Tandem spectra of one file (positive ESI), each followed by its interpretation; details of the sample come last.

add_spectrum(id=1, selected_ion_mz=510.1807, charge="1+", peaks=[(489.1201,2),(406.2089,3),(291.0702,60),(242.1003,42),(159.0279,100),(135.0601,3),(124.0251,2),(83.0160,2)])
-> No annotation. Observed at 0.5 min.

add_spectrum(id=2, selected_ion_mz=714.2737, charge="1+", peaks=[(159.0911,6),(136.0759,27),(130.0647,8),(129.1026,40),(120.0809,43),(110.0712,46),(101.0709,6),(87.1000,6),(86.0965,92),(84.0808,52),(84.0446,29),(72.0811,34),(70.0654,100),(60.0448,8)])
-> By mass alone: 136.0759 C8H10NO+, 129.1026 C6H13N2O+, 120.0809 C8H10N+, 110.0712 C5H8N3+, 101.0709 C4H9N2O+, 86.0965 C5H12N+, 84.0808 C5H10N+, 84.0446 C4H6NO+, 72.0811 C4H10N+, 70.0654 C4H8N+, 60.0448 C2H6NO+. Observed at 4.5 min.

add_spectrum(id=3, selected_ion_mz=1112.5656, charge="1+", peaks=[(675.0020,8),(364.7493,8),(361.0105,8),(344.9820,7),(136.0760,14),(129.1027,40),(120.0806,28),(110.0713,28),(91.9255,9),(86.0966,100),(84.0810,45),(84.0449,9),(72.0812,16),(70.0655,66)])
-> By mass alone: 136.0760 C8H10NO+, 129.1027 C6H13N2O+, 120.0806 C8H10N+, 110.0713 C5H8N3+, 86.0966 C5H12N+, 84.0810 C5H10N+, 84.0449 C4H6NO+, 72.0812 C4H10N+, 70.0655 C4H8N+. Observed at 5.1 min.

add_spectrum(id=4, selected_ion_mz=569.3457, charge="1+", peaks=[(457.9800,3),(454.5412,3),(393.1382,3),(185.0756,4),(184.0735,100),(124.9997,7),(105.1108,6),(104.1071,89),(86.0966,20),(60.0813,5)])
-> By mass alone: 104.1071 C5H14NO+, 86.0966 C5H12N+, 60.0813 C3H10N+. Observed at 6.1 min.
